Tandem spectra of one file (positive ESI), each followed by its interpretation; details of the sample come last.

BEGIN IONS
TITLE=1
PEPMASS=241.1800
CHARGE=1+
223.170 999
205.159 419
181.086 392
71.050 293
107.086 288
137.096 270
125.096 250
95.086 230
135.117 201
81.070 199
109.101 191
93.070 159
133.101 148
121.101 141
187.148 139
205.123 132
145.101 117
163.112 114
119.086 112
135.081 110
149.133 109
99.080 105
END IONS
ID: C14H25O3+; most likely C14H24O3 as [M+H]+. No structure assigned. Confidence 0.76. Observed at 2.8 min.
Annotated peaks: 223.170: C14H23O2+ (H2O lost); 205.159: C14H21O+ (2 H2O lost); 187.148: C14H19+ (3 H2O lost); 163.112: C11H15O+ (C3H10O2 lost); 149.133: C11H17+ (C3H8O3 lost); 145.101: C11H13+ (C3H12O3 lost); 137.096: C9H13O+ (C5H12O2 lost); 135.117: C10H15+ (C4H10O3 lost); 125.096: C8H13O+ (C6H12O2 lost); 121.101: C9H13+ (C5H12O3 lost); 119.086: C9H11+ (C5H14O3 lost); 109.101: C8H13+ (C6H12O3 lost); 107.086: C8H11+ (C6H14O3 lost); 99.080: C6H11O+ (C8H14O2 lost); 95.086: C7H11+ (C7H14O3 lost); 93.070: C7H9+ (C7H16O3 lost); 81.070: C6H9+ (C8H16O3 lost); 71.050: C4H7O+ (C10H18O2 lost)

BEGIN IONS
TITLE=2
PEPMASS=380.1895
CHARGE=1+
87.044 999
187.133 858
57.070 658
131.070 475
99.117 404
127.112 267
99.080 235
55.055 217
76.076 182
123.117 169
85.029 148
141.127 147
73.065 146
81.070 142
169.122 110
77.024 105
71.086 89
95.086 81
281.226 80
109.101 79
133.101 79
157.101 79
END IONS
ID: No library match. Ranked ion formulas (unconfirmed): C20H30NO4S+ (score 0.52, explains 97%); C16H30NO9+ (score 0.19, explains 97%). If right, neutral C20H29NO4S, [M+H]+. Assuming C20H30NO4S+: assigned ions: 187.133 C10H19O3+, 169.122 C10H17O2+, 157.101 C12H13+, 141.127 C9H17O+, 133.101 C10H13+, 131.070 C6H11O3+, 127.112 C8H15O+, 123.117 C9H15+, 109.101 C8H13+, 99.117 C7H15+, 99.080 C6H11O+, 95.086 C7H11+, 87.044 C4H7O2+, 85.029 C4H5O2+, 81.070 C6H9+, 77.024 C2H5O3+, 76.076 C3H10NO+, 73.065 C4H9O+, 71.086 C5H11+, 57.070 C4H9+, 55.055 C4H7+. Observed at 3.4 min.

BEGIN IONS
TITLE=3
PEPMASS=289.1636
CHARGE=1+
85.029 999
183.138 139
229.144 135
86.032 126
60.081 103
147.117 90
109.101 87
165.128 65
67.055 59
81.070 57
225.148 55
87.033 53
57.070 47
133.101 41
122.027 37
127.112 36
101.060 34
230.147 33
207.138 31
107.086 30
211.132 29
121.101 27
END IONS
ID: C14H25O6+; most likely C14H24O6 as [M+H]+. No structure assigned. A better scan would help confirm this. Confidence 0.78. Observed at 3.0 min.
Annotated peaks: 229.144: C12H21O4+ (C2H4O2 lost); 225.148: C13H21O3+ (CH2O2 + H2O lost); 183.138: C11H19O2+ (C3H6O4 lost); 165.128: C11H17O+ (C3H8O5 lost); 147.117: C11H15+ (C3H10O6 lost); 133.101: C10H13+ (C4H12O6 lost); 109.101: C8H13+ (C6H12O6 lost); 85.029: C4H5O2+; 81.070: C6H9+; 67.055: C5H7+; 57.070: C4H9+

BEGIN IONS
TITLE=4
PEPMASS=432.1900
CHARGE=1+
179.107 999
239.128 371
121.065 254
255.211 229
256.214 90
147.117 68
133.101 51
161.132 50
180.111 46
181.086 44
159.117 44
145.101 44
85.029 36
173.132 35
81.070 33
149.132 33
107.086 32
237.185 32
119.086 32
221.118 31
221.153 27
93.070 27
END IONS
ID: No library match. No formula scored well. Fragments with one fitting formula: 161.132 C12H17+, 147.117 C11H15+, 133.101 C10H13+. Observed at 3.1 min.

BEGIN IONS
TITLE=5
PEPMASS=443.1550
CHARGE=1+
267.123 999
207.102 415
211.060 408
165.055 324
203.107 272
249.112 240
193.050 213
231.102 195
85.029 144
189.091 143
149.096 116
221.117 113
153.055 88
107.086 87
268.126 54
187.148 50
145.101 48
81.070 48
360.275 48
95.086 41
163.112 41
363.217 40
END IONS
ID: C20H27O11+; most likely C20H26O11 as [M+H]+. No structure assigned. Confidence 0.83. Observed at 3.2 min.
Annotated peaks: 267.123: C14H19O5+ (C6H8O6 lost); 249.112: C14H17O4+ (C6H10O7 lost); 231.102: C14H15O3+; 221.117: C13H17O3+; 211.060: C10H11O5+; 207.102: C12H15O3+; 203.107: C13H15O2+; 193.050: C10H9O4+; 189.091: C12H13O2+; 187.148: C14H19+; 165.055: C9H9O3+; 163.112: C11H15O+; 153.055: C8H9O3+; 149.096: C10H13O+; 145.101: C11H13+; 107.086: C8H11+; 95.086: C7H11+; 85.029: C4H5O2+; 81.070: C6H9+

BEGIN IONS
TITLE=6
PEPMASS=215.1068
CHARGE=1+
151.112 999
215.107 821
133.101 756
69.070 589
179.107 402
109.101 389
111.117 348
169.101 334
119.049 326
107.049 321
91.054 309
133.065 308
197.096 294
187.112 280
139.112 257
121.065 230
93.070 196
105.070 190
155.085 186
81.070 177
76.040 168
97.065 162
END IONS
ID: Composition C14H15O2+; not identified further. Confidence 0.99. Observed at 3.2 min.
Annotated peaks: 215.107: C14H15O2+ precursor; 197.096: C14H13O+ (H2O lost); 187.112: C13H15O+ (CO lost); 169.101: C13H13+ (CH2O2 lost); 155.085: C12H11+ (C2H4O2 lost); 133.101: C10H13+ (C4H2O2 lost); 133.065: C9H9O+ (C5H6O lost); 121.065: C8H9O+ (C6H6O lost); 119.049: C8H7O+ (C6H8O lost); 107.049: C7H7O+ (C7H8O lost); 105.070: C8H9+ (C6H6O2 lost); 97.065: C6H9O+ (C8H6O lost); 93.070: C7H9+ (C7H6O2 lost); 91.054: C7H7+ (C7H8O2 lost); 81.070: C6H9+ (C8H6O2 lost); 69.070: C5H9+ (C9H6O2 lost)

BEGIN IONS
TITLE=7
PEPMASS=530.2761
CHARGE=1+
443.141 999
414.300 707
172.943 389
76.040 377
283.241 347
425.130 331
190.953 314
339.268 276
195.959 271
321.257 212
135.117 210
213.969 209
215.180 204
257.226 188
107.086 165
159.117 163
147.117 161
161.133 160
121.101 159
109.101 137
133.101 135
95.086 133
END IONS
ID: Best ion formula, uncertain: C26H44NO8S+. A better scan would help confirm this. Confidence 0.73. Observed at 3.6 min.
Annotated peaks: 339.268: C24H35O+ (C2H9NO7S lost); 321.257: C24H33+; 283.241: C21H31+; 257.226: C19H29+; 215.180: C16H23+; 161.133: C12H17+; 159.117: C12H15+; 147.117: C11H15+; 135.117: C10H15+; 133.101: C10H13+; 121.101: C9H13+; 109.101: C8H13+; 107.086: C8H11+; 95.086: C7H11+; 76.040: C2H6NO2+
Ranked candidates for C26H43NO8S [M+H]+: glycodeoxycholic acid 3-sulfate, CC(CCC(=O)NCC(=O)O)C1CCC2C3CCC4CC(OS(=O)(=O)O)CCC4(C)C3CC(O)C12C (0.21); CC(CCC(=O)NCC(=O)O)C1CCC2C3C(O)CC4CC(OS(=O)(=O)O)CCC4(C)C3CCC12C (0.04); other (0.75)

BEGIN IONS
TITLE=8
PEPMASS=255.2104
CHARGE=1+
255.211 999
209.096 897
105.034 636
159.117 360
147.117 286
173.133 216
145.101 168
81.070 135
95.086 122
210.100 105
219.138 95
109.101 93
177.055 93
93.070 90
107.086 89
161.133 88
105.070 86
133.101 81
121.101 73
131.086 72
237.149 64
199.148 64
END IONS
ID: Best ion formula, uncertain: C19H27+. Observed at 3.2 min.

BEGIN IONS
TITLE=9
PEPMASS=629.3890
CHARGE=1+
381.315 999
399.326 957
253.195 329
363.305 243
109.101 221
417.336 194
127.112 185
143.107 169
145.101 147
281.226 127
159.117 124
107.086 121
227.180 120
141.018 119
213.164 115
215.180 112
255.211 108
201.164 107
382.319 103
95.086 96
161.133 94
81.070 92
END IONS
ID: C33H57O11+; most likely C33H56O11 as [M+H]+. No structure assigned. Likely class: Steroids and steroid derivatives. Confidence 0.93. Observed at 3.8 min.
Annotated peaks: 417.336: C27H45O3+; 399.326: C27H43O2+; 281.226: C21H29+; 255.211: C19H27+; 253.195: C19H25+; 227.180: C17H23+; 215.180: C16H23+; 213.164: C16H21+; 201.164: C15H21+; 161.133: C12H17+; 159.117: C12H15+; 145.101: C11H13+; 143.107: C8H15O2+; 141.018: C6H5O4+; 127.112: C8H15O+; 109.101: C8H13+; 107.086: C8H11+; 95.086: C7H11+; 81.070: C6H9+

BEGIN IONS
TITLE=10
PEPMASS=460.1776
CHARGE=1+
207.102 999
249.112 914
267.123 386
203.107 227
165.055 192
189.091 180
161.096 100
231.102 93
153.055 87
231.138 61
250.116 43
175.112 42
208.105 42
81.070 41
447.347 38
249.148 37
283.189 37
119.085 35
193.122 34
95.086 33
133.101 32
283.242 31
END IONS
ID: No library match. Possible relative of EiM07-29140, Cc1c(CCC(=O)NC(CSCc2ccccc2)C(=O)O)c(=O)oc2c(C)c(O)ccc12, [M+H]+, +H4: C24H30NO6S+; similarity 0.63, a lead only. Ranked ion formulas (unconfirmed): C24H30NO6S+ (score 0.12, explains 91%). Observed at 3.6 min.

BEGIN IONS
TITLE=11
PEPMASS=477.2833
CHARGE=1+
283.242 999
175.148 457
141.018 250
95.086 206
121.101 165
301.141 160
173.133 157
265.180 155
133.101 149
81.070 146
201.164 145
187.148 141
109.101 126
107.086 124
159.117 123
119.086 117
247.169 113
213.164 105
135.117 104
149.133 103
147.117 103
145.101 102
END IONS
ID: Best ion formula, uncertain: C27H41O7+. Confidence 0.72. Observed at 3.4 min.
Annotated peaks: 283.242: C21H31+ (C6H10O7 lost); 265.180: C16H25O3+; 247.169: C16H23O2+; 213.164: C16H21+; 201.164: C15H21+; 187.148: C14H19+; 175.148: C13H19+; 173.133: C13H17+; 159.117: C12H15+; 149.133: C11H17+; 147.117: C11H15+; 145.101: C11H13+; 141.018: C6H5O4+; 135.117: C10H15+; 133.101: C10H13+; 121.101: C9H13+; 119.086: C9H11+; 109.101: C8H13+; 107.086: C8H11+; 95.086: C7H11+; 81.070: C6H9+

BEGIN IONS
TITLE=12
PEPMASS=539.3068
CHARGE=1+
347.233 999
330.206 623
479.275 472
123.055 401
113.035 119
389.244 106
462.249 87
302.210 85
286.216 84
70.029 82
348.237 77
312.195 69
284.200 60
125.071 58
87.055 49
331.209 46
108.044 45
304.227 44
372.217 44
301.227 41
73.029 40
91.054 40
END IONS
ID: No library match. No formula scored well. Fragments with one fitting formula: 113.035 C4H5N2O2+, 70.029 C3H4NO+. Observed at 3.7 min.

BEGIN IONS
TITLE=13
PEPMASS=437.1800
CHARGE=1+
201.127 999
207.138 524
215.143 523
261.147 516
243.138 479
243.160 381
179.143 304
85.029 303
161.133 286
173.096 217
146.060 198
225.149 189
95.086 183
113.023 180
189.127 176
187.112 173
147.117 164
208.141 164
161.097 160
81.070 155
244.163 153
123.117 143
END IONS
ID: Best ion formula, uncertain: C22H29O9+. Confidence 0.80. Observed at 3.4 min.
Annotated peaks: 243.160: C13H23O4+ (C9H6O5 lost); 243.138: C16H19O2+ (C6H10O7 lost); 225.149: C13H21O3+; 215.143: C15H19O+; 207.138: C13H19O2+; 201.127: C14H17O+; 189.127: C13H17O+; 187.112: C13H15O+; 179.143: C12H19O+; 173.096: C12H13O+; 161.133: C12H17+; 161.097: C11H13O+; 147.117: C11H15+; 123.117: C9H15+; 113.023: C5H5O3+; 95.086: C7H11+; 85.029: C4H5O2+; 81.070: C6H9+

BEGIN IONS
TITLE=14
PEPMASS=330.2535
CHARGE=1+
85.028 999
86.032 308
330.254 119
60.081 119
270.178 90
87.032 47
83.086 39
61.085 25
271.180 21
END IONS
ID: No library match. No formula scored well. Fragments with one fitting formula: 85.028 C4H5O2+, 60.081 C3H10N+. Often a marker: 85.028 (the acylcarnitine marker); isomers are possible. Observed at 4.0 min.

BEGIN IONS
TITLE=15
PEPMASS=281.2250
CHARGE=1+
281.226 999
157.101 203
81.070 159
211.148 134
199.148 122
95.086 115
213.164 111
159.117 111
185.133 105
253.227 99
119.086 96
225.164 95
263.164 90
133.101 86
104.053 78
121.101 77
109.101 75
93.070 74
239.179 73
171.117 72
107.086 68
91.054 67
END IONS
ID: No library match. No formula scored well. Neutral losses: C3H6 to 239.179. Fragments with one fitting formula: 171.117 C13H15+, 159.117 C12H15+, 157.101 C12H13+, 133.101 C10H13+, 121.101 C9H13+, 119.086 C9H11+, 109.101 C8H13+, 107.086 C8H11+, 95.086 C7H11+, 93.070 C7H9+, 91.054 C7H7+, 81.070 C6H9+. Often a marker: 91.054 (benzyl or tropylium); isomers are possible. Observed at 3.7 min.

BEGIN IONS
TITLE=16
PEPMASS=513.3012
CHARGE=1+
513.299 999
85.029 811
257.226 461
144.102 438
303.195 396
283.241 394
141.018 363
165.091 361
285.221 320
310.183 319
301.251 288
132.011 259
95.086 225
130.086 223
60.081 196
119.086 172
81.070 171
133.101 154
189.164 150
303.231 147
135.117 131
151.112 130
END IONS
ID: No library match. Ranked ion formulas (unconfirmed): C22H45N2O11+ (score 0.35, explains 90%). Fragments with one fitting formula: 135.117 C10H15+, 133.101 C10H13+, 119.086 C9H11+, 95.086 C7H11+, 85.029 C4H5O2+, 81.070 C6H9+, 60.081 C3H10N+. Often a marker: 85.029 (the acylcarnitine marker); isomers are possible. Observed at 3.8 min.

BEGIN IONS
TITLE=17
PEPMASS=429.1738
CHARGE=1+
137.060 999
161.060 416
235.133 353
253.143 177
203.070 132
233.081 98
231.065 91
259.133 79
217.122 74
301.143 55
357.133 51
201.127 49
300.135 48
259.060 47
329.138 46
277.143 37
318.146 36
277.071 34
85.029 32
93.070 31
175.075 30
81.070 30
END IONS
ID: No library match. Ranked ion formulas (unconfirmed): C20H29O10+ (score 0.25, explains 94%). Neutral losses: C6H8O6 to 253.143. Observed at 3.1 min.

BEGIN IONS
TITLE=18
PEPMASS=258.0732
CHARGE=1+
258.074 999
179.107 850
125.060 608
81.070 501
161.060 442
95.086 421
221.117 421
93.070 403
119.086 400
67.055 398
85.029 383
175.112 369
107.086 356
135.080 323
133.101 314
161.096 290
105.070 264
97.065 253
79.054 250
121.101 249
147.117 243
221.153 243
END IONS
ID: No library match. No formula scored well. Fragments with one fitting formula: 133.101 C10H13+, 119.086 C9H11+, 107.086 C8H11+, 105.070 C8H9+, 95.086 C7H11+, 93.070 C7H9+, 85.029 C4H5O2+, 81.070 C6H9+, 79.054 C6H7+, 67.055 C5H7+. Observed at 2.9 min.

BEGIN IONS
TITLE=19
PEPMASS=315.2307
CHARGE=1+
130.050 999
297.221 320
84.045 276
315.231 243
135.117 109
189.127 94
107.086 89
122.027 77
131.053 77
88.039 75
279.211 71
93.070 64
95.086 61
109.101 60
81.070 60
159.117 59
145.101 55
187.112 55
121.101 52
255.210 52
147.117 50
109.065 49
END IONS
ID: Composition C21H31O2+; not identified further. Some main peaks are unassigned, so the spectrum may be mixed. Observed at 3.3 min.

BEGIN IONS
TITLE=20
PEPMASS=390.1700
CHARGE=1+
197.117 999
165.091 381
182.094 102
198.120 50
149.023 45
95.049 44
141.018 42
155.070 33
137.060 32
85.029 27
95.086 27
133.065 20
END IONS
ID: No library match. Ranked ion formulas (unconfirmed): C24H24NO4+ (score 0.83, explains 92%). If right, neutral C24H23NO4, [M+H]+. Assuming C24H24NO4+: fragments: 197.117 C11H17O3+, 165.091 C10H13O2+, 149.023 C8H5O3+, 141.018 C6H5O4+, 95.049 C6H7O+. Observed at 3.2 min.

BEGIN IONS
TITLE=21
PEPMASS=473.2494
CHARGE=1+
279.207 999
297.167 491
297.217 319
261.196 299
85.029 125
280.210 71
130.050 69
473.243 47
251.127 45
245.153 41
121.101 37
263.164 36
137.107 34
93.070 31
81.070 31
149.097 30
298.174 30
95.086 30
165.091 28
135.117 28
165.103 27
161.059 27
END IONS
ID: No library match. Ranked ion formulas (unconfirmed): C22H37N2O9+ (score 0.37, explains 93%). Neutral losses: C6H8O6 to 297.217. Fragments with one fitting formula: 130.050 C5H8NO3+, 85.029 C4H5O2+. Observed at 2.9 min.

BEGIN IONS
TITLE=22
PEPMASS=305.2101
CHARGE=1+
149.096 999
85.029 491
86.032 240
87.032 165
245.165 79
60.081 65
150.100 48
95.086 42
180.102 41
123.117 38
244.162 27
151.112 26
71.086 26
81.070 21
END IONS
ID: C19H29O3+; most likely C19H28O3 as [M+H]+. No structure assigned. Confidence 0.71. Observed at 3.6 min.
Annotated peaks: 149.096: C10H13O+ (C9H16O2 lost); 95.086: C7H11+; 85.029: C4H5O2+

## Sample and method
Organism or sample type: Homo sapiens
MS platform: Q Exactive
Preparation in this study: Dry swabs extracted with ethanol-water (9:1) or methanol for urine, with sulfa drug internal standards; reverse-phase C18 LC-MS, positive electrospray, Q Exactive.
Material: urine
Extract: methanol
Method: C18 positive ESI, Q Exactive
Clinical group: healthy
Project: Amerindians UrbanizationGradient
